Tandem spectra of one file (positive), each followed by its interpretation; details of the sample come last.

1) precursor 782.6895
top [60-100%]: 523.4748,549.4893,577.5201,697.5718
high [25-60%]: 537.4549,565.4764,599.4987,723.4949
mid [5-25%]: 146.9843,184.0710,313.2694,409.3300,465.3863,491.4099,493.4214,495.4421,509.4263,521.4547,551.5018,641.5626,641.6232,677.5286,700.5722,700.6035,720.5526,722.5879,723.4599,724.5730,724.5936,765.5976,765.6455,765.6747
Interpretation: Best ion formula, uncertain: C47H92NO7+. The call may need more than this one scan. Retention 523 s.

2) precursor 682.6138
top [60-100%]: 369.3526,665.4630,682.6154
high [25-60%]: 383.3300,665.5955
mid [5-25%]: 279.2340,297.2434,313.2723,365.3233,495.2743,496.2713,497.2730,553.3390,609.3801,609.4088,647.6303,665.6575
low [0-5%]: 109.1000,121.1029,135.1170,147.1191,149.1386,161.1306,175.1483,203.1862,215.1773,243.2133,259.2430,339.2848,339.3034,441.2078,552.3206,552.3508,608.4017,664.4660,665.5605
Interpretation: Best ion formula, uncertain: C45H80NO3+. Retention 575 s.

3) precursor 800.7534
top [60-100%]: 782.7399 [C52H96NO3+ (H2O lost)]
mid [5-25%]: 264.2668 [C18H34N+],494.4915 [C32H64NO2+],500.4797,502.4931,518.4862,522.5269 [C34H68NO2+],529.4274,531.4420 [C34H59O4+],533.4509,540.5356 [C34H70NO3+],545.4540 [C35H61O4+],548.5413 [C36H70NO2+],559.4744 [C36H63O4+],571.4686,783.6807
low [0-5%]: 262.2503,266.2782,339.2862,391.2681,477.3847,491.4027,501.3821,505.4166,512.4980,517.4205,520.5110 [C34H66NO2+],538.5157 [C34H68NO3+],543.4428,545.4839,557.4729,561.4780,569.4495,765.6272,765.6729,783.6548
Interpretation: Likely formula C52H97NO4 ([M+H]+, ion C52H98NO4+). (p = 0.87). Retention 567 s.
Possible structures for C52H97NO4 [M+H]+ (probability): 0.08 CCCCCC=CCC=CCCCCCCCC(=O)OCC(NC(=O)CCCCCCCCCCCCCCC)C(O)C=CCCCCCCCCCCCCC (in silico); 0.03 CCCCCC=CCC=CCCCCCCCC(=O)NC(COC(=O)CCCCCCCCCCCCCCC)C(O)C=CCCCCCCCCCCCCC (in silico); 0.89 other

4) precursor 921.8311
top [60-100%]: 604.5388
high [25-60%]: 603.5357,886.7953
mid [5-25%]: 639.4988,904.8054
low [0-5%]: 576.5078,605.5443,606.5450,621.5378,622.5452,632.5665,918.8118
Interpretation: Best ion formula, uncertain: C57H110NO7+. Retention 574 s.

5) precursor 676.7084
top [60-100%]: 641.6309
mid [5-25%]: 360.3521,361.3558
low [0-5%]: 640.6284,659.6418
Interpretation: Likely inorganic or metal-containing ion. (p = 0.80). Retention 555 s.

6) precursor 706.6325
top [60-100%]: 671.5923 [C44H79O4+ (H2O + NH3 lost)]
mid [5-25%]: 327.2943,339.2914,355.3214 [C22H43O3+],419.3512 [C27H47O3+],580.3584,689.6176
low [0-5%]: 184.0742,313.2765,325.2731,341.3015,353.3062 [C22H41O3+],367.3243,381.3409,383.3201,391.3219,409.3468,421.3796,579.3508,601.5066,601.5364,671.4006
Interpretation: Best ion formula, uncertain: C44H84NO5+. (p = 0.53). Retention 529 s.

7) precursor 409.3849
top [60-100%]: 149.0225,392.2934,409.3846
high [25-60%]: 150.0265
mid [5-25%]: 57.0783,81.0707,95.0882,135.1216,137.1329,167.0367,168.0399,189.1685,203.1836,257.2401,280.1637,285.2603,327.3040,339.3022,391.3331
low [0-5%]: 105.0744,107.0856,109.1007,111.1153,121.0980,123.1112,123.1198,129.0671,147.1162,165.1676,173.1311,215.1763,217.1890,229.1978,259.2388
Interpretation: By mass alone: 147.1162 C11H15+, 137.1329 C10H17+, 81.0707 C6H9+. No formula scored well. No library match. Retention 559 s.

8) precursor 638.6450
top [60-100%]: 638.6429 [precursor]
high [25-60%]: 339.2891 [C21H39O3+],603.5350,620.6317 [C41H82NO2+ (H2O lost)]
mid [5-25%]: 621.5401
low [0-5%]: 252.2709,265.2531,270.2800 [C17H36NO+],284.2941,288.2861,302.3054,354.3777,368.3845,384.3352,602.6201 [C41H80NO+ (2 H2O lost)],621.6567
Interpretation: The ion is C41H84NO3+. (p = 0.99). Retention 535 s.

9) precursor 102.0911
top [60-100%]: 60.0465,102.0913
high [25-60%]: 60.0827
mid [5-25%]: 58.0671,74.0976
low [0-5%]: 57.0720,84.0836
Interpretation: Best ion formula, uncertain: C5H12NO+. Retention 531 s.

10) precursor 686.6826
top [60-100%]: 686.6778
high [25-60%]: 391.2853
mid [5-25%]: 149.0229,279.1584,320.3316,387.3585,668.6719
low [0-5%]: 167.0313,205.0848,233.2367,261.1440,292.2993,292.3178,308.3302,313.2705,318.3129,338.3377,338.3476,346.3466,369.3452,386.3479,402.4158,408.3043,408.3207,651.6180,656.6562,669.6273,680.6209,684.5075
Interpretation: Best ion formula, uncertain: C46H88NO2+. Another ion of the same compound would help confirm this. Retention 557 s.

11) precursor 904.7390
top [60-100%]: 559.4670,603.5344 [C39H71O4+],605.5243
high [25-60%]: 591.5363,601.5178 [C39H69O4+],635.5015 [C42H67O4+],649.5222 [C43H69O4+]
mid [5-25%]: 102.1273,267.2297,311.2355 [C22H31O+],339.2878 [C21H39O3+],563.4966,573.4900,575.5038 [C37H67O4+],577.5220 [C40H67NO+•],578.5260,579.5127 [C40H67O2+],587.5087,589.5096,595.4728 [C39H63O4+],604.5348,605.4553 [C40H61O4+],617.5017,617.5457 [C40H73O4+],619.4639,629.5538,631.5298 [C40H71O5+],635.5521,822.6550 [C52H88NO6+ (C6H10 lost)],822.6821,869.7330,869.7708,886.8037,887.7216,887.7673,901.8348
Interpretation: Best ion formula, uncertain: C58H98NO6+. (p = 0.86). Retention 591 s.

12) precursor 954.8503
top [60-100%]: 102.1284
high [25-60%]: 603.5344 [C39H71O4+]
mid [5-25%]: 88.1120,547.4821,548.4756,563.5053,575.4905,576.5023,589.5311,627.5350 [C41H71O4+],655.5487,655.5675 [C43H75O4+],820.7544 [C55H98NO3+],852.7125,853.7126,937.8461
low [0-5%]: 547.4613,549.4918,577.5061,604.5249,615.5515 [C37H75O6+],624.5121,629.5494 [C41H73O4+],655.5240,853.7602
Interpretation: Best ion formula, uncertain: C61H112NO6+. (p = 0.83). Retention 607 s.

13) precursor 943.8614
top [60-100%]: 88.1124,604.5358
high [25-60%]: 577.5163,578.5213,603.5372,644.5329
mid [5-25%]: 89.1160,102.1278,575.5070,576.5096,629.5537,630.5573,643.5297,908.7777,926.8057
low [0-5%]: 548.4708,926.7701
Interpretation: By mass alone: 102.1278 C6H16N+, 88.1124 C5H14N+. No formula scored well. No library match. Retention 610 s.

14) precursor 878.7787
top [60-100%]: 878.7747 [precursor]
high [25-60%]: 561.4887 [C36H65O4+],603.5367 [C39H71O4+],843.7454 [C54H99O6+ (H2O + NH3 lost)]
mid [5-25%]: 563.5025 [C36H67O4+],575.4994 [C37H67O4+],577.5160 [C37H69O4+],578.4847,579.4954 [C36H67O5+],589.5161 [C38H69O4+],591.5273,861.7531 [C54H101O7+ (NH3 lost)]
low [0-5%]: 59.0628,339.2894 [C21H39O3+],549.4932,573.4902,576.5089,587.5099,592.4910,593.4949,593.5267,601.5108,604.5128,604.5521,605.5017,605.5327 [C35H73O7+],606.5249,607.5288 [C38H71O5+],617.5322,619.5389,825.7231,825.7576,875.9765
Interpretation: Best ion formula, uncertain: C54H104NO7+. (p = 0.60). Retention 560 s.

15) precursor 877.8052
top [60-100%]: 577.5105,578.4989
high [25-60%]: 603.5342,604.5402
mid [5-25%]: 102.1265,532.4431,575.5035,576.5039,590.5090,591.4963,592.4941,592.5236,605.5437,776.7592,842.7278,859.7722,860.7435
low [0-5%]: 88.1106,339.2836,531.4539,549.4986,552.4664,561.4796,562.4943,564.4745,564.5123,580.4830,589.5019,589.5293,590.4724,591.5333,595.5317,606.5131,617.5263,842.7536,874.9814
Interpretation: Best ion formula, uncertain: C55H106NO6+. The selected precursor is its M+1 isotope peak. Retention 571 s.

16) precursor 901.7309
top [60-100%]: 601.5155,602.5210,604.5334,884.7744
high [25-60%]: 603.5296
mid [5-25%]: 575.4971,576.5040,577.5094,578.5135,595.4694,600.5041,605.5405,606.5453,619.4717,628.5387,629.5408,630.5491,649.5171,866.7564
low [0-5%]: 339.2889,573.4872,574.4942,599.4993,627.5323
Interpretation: The ion is C57H98NaO6+. Another ion of the same compound would help confirm this. Retention 614 s.

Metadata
Sample origin: Homo sapiens
Sample metadata: time: 24 h; treatment: oleic acid 200 uM; medium: delipidated serum DMEM; genotype: GCKR P446L overexpression; material: cultured hepatoma cells; method: positive mode QTOF lipidomics; strain: HuH-7 Lok
Study: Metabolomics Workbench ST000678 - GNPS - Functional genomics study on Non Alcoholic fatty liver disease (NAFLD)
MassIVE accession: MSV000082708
